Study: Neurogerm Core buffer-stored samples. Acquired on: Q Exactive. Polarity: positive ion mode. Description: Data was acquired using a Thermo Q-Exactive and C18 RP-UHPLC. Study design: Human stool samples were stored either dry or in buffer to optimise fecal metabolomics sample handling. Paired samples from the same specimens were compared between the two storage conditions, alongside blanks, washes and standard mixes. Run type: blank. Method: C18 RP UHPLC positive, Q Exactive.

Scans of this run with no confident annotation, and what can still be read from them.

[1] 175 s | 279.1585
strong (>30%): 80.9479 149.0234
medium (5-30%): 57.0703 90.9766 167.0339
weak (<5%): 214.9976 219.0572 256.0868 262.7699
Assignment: [M+H]+ of C16H22O4; a weak lead is Dibutyl phthalate, CCCCOC(=O)c1ccccc1C(=O)OCCCC or something close to it. This scan alone may not settle the call. Confidence 0.62.
Candidates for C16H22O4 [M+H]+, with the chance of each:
Dibutyl phthalate, CCCCOC(=O)c1ccccc1C(=O)OCCCC: 0.62
Diisobutyl phthalate, CC(C)COC(=O)c1ccccc1C(=O)OCC(C)C: 0.06
none of these: 0.32
Peaks:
57.0703 C4H9+
149.0234 C8H5O3+
167.0339 C8H7O4+

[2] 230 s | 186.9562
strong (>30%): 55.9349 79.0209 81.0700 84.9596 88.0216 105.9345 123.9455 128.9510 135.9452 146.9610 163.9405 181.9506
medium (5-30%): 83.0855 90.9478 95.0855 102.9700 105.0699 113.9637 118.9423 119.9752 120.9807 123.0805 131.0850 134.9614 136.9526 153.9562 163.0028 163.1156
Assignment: Likely inorganic or metal-containing ion. Confidence 0.80.

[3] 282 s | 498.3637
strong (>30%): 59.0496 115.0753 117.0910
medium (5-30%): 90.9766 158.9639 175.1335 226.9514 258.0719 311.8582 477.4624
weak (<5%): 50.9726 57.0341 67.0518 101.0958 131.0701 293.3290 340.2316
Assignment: Ion C24H52NO9+, likely [M+NH4]+ of C24H48O9; structure open. Confidence 0.84.
Peaks:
59.0496 C3H7O+
115.0753 C6H11O2+
117.0910 C6H13O2+
131.0701 C6H11O3+
175.1335 C9H19O3+
340.2316 C15H34NO7+

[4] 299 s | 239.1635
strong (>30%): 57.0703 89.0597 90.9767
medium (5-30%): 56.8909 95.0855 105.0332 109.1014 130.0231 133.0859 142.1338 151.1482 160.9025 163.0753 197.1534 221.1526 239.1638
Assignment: Ion formula probably C14H23O3+. Confidence 0.83.
Peaks:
57.0703 C4H9+
95.0855 C7H11+
105.0332 C7H5O+
109.1014 C8H13+
151.1482 C11H19+ (loss of C3H4O3)
197.1534 C12H21O2+ (loss of C2H2O)
221.1526 C14H21O2+ (loss of H2O)
239.1638 C14H23O3+ precursor

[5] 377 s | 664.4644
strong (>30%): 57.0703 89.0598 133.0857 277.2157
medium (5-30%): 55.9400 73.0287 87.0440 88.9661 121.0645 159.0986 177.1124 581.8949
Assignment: [M+NH4]+ of C34H62O11; best candidate, uncertain: Oxtoxynol-10, CC(C)(C)CC(C)(C)c1ccc(OCCOCCOCCOCCOCCOCCOCCOCCOCCOCCO)cc1. Class: Benzene and substituted derivatives. Confidence 0.56.
Candidates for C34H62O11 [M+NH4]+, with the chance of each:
Oxtoxynol-10, CC(C)(C)CC(C)(C)c1ccc(OCCOCCOCCOCCOCCOCCOCCOCCOCCOCCO)cc1: 0.56
none of these: 0.44
Peaks:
57.0703 C4H9+
73.0287 C3H5O2+
87.0440 C4H7O2+
89.0598 C4H9O2+
121.0645 C8H9O+
133.0857 C6H13O3+
177.1124 C8H17O4+
277.2157 C18H29O2+

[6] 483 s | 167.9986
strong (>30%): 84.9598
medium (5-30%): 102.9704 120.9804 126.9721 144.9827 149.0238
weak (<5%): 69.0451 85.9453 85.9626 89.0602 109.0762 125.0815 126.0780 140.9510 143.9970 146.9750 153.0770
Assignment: Likely inorganic or metal-containing ion. Confidence 0.80.

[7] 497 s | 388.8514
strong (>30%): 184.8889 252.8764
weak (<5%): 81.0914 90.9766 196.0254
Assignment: Likely inorganic or metal-containing ion. Confidence 0.80.

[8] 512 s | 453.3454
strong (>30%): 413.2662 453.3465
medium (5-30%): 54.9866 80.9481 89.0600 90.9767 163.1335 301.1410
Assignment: No formula scored well. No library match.
